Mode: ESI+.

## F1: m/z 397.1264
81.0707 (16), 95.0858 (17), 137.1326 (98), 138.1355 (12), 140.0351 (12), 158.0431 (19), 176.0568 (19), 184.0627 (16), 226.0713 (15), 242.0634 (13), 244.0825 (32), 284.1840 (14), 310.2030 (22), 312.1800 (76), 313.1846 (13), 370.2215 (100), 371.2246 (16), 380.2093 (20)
Ion formula C20H22NaO7+; adduct and structure open. Another ion of the same compound would help confirm this. Some main peaks are unassigned, so the spectrum may be mixed. tR 5.6 min.

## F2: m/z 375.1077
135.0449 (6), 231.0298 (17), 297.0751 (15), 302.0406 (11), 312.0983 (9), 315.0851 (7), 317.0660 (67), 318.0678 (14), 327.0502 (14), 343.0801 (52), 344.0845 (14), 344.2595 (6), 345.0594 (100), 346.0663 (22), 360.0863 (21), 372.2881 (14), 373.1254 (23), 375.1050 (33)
Likely formula C19H18O8 ([M+H]+, ion C19H19O8+). Likely class: Flavonoids. tR 5.8 min.
Possible structures for C19H18O8 [M+H]+ (probability): Ternatin, COc1cc(-c2oc3c(OC)c(OC)cc(O)c3c(=O)c2OC)ccc1O, p=0.10; Diplotrin A, COc1cc(O)c(-c2oc3c(OC)c(OC)ccc3c(=O)c2OC)cc1O, p=0.07; skullcapflavone II, COc1cccc(O)c1-c1cc(=O)c2c(O)c(OC)c(OC)c(OC)c2o1, p=0.04; none of these, p=0.79

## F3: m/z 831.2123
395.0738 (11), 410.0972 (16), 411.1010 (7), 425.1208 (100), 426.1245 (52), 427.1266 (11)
Ion formula probably C40H40NaO18+. This scan alone may not settle the call. tR 6.3 min.

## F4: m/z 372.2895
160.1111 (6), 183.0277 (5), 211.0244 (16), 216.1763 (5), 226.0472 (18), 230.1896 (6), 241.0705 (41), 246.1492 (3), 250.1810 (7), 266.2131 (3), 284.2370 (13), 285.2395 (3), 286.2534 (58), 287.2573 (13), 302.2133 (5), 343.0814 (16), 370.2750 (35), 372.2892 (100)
Ion formula probably C24H38NO2+. tR 6.1 min.

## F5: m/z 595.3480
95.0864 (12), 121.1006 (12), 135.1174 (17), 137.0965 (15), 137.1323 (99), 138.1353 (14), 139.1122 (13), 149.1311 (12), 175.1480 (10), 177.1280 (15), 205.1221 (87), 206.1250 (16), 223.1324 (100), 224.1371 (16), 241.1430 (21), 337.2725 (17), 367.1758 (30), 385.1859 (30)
By mass alone: 137.1323 C10H17+, 137.0965 C9H13O+, 121.1006 C9H13+. tR 6.4 min.

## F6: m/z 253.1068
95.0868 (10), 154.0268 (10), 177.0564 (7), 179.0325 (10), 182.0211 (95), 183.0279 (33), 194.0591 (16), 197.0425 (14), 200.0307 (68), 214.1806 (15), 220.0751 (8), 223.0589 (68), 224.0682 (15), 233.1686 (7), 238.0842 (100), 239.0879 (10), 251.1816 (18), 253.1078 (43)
Ion formula probably C13H17O5+. tR 5.8 min.
Possible structures for C13H16O5 [M+H]+ (probability): 5,6,7-trimethoxy-2-methyl-2,3-dihydrochromen-4-one, COc1cc2c(c(OC)c1OC)C(=O)CC(C)O2, p=0.10; 1-ethynyl-2,3,4,5,6-pentamethoxybenzene, C#Cc1c(OC)c(OC)c(OC)c(OC)c1OC, p=0.04; none of these, p=0.86

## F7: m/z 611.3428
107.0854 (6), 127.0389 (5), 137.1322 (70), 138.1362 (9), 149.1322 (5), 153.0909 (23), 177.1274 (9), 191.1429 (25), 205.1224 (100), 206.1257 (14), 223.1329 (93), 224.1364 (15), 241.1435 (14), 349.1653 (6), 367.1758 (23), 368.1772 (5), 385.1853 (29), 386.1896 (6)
By mass alone: 153.0909 C9H13O2+, 149.1322 C11H17+, 137.1322 C10H17+, 127.0389 C6H7O3+, 107.0854 C8H11+. tR 6.1 min.

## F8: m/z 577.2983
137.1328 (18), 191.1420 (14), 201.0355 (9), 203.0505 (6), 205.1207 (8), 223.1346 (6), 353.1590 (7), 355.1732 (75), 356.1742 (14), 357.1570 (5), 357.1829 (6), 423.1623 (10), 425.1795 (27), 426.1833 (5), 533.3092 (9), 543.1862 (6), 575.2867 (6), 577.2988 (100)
Mass differences fit CO2 to 533.3092. By mass alone: 137.1328 C10H17+. tR 6.1 min.

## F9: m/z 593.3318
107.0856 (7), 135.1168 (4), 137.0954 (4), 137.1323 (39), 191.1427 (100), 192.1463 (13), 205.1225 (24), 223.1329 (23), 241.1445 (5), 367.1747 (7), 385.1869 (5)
By mass alone: 137.1323 C10H17+, 107.0856 C8H11+. tR 6.1 min.

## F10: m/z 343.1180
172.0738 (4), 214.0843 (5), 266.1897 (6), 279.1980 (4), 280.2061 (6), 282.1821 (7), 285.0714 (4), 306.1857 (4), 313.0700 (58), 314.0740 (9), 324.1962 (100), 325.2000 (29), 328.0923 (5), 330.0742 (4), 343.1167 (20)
Likely metal adduct ion. tR 5.5 min.

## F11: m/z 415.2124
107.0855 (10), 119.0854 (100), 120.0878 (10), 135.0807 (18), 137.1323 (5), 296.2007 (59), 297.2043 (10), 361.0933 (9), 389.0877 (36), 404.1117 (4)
Ion formula probably C24H31O6+. tR 6.3 min.

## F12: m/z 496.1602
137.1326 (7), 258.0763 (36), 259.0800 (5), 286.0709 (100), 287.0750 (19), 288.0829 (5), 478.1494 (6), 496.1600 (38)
Likely formula C26H25NO9 ([M+H]+, ion C26H26NO9+). tR 6.0 min.
Possible structures for C26H25NO9 [M+H]+ (probability): COc1cc(O)c2c(=O)c3ccc4c(c3n(C)c2c1)OC(CO)C(c1cc(OC)c(O)c(OC)c1)O4 (in silico), p=0.14; none of these, p=0.86

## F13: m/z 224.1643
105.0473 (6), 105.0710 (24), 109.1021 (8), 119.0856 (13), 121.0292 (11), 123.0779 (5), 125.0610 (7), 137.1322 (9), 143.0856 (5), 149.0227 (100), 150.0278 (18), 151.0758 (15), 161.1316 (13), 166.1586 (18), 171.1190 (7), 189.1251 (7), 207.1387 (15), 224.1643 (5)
Ion formula probably C13H22NO2+. Some main peaks are unassigned, so the spectrum may be mixed. tR 5.7 min.

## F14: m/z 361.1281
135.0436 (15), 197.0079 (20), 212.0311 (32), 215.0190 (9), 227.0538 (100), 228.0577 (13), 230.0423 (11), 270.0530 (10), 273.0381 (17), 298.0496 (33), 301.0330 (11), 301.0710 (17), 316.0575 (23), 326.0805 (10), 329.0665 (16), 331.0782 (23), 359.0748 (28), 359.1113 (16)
Likely formula C19H20O7 ([M+H]+, ion C19H21O7+). tR 6.4 min.

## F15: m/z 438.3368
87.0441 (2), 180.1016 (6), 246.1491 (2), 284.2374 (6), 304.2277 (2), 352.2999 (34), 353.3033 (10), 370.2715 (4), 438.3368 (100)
Candidate ion formulas, none certain: C29H44NO2+ (62% of fragment height). By mass alone: 87.0441 C4H7O2+. tR 6.9 min.

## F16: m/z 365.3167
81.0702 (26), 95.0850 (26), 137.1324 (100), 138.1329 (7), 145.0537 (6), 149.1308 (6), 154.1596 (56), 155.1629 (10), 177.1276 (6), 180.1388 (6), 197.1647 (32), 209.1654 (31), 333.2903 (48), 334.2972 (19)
Ion formula probably C22H41N2O2+. tR 6.5 min.

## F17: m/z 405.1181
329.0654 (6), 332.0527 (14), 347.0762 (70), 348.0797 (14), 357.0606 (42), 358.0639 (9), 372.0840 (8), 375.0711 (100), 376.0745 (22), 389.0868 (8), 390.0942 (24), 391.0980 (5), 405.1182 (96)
[M+H]+ of C20H20O9; a weak lead is 5,7-Dihydroxy-3,6,8,3',4'-pentamethoxyflavone, COc1ccc(-c2oc3c(OC)c(O)c(OC)c(O)c3c(=O)c2OC)cc1OC or something close to it. Likely class: Flavonoids. tR 6.2 min.
Possible structures for C20H20O9 [M+H]+ (probability): COc1ccc(-c2oc3c(OC)c(OC)c(O)c(O)c3c(=O)c2OC)cc1OC, p=0.16; 5,7-Dihydroxy-3,6,8,3',4'-pentamethoxyflavone, COc1ccc(-c2oc3c(OC)c(O)c(OC)c(O)c3c(=O)c2OC)cc1OC, p=0.11; 3,5-dihydroxy-6,7,8,3',4'-pentamethoxyflavone, COc1ccc(-c2oc3c(OC)c(OC)c(OC)c(O)c3c(=O)c2O)cc1OC, p=0.04; none of these, p=0.69

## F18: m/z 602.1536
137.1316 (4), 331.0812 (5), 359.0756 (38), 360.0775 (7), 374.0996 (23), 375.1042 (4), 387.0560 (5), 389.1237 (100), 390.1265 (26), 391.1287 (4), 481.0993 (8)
Ion formula probably C25H32NO14S+. tR 6.4 min.

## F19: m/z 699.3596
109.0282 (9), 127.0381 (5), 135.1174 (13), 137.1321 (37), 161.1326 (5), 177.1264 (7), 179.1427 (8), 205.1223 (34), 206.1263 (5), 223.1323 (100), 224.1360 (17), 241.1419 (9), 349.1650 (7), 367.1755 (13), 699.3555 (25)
By mass alone: 161.1326 C12H17+, 137.1321 C10H17+, 109.0282 C6H5O2+. tR 6.3 min.

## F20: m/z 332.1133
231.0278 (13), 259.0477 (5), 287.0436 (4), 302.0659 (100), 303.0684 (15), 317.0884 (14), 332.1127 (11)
[M+H]+ of C17H17NO6; a weak lead is Citibrasine, COc1c(OC)c(OC)c2c(c1O)c(=O)c1cccc(O)c1n2C or something close to it. Likely class: Quinolines and derivatives. tR 5.7 min.
Possible structures for C17H17NO6 [M+H]+ (probability): Citibrasine, COc1c(OC)c(OC)c2c(c1O)c(=O)c1cccc(O)c1n2C, p=0.18; none of these, p=0.82

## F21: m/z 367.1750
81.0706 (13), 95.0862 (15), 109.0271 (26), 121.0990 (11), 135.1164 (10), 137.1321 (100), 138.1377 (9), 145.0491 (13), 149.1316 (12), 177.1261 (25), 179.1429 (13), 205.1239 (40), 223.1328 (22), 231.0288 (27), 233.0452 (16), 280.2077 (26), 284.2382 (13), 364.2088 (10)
Ion formula probably C19H27O7+. Another ion of the same compound would help confirm this. tR 5.8 min.

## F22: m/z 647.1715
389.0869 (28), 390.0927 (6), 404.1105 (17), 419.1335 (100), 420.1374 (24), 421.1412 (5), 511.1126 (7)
Candidate ion formulas, none certain: C29H31N2O15+ (96% of fragment height). tR 6.0 min.

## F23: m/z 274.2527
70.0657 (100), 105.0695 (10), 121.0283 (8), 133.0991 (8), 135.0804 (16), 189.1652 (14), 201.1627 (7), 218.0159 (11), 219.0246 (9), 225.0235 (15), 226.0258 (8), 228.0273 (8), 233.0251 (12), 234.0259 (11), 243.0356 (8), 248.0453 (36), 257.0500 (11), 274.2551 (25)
Likely formula C19H31N ([M+H]+, ion C19H32N+). tR 6.0 min.

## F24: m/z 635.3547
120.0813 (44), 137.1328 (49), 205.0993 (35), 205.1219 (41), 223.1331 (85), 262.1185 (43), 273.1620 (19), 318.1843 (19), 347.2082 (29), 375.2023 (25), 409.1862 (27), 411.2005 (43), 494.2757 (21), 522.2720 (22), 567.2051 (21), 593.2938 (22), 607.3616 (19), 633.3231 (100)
Ion formula probably C34H47N6O6+. tR 6.0 min.
Possible structures for C34H46N6O6 [M+H]+ (probability): CC(C)CC1NC(=O)CNC(=O)C(CC(C)C)NC(=O)C(Cc2ccccc2)NC(=O)CNC(=O)C(Cc2ccccc2)NC1=O, p=0.22; CCC(C)C1NC(=O)CNC(=O)C(Cc2ccccc2)NC(=O)CNC(=O)C(C(C)CC)NC(=O)C(Cc2ccccc2)NC1=O (in silico), p=0.03; CC(C)CC1NC(=O)CNC(=O)C(Cc2ccccc2)NC(=O)C(CC(C)C)NC(=O)CNC(=O)C(Cc2ccccc2)NC1=O, p=0.03; none of these, p=0.72

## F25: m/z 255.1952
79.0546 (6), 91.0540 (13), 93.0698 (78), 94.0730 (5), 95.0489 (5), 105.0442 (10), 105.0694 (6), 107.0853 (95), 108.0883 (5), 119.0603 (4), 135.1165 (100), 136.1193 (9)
Likely formula C15H26O3 ([M+H]+, ion C15H27O3+). tR 6.7 min.

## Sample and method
Source given for the study: food metagenome
MS platform: maXis
Run details: method: dilution 1x; extract: ethanol; material: polluted grapefruit outer skin, washed, unexposed to air
Project: GFOP - Food - Plate16 fruit/veg
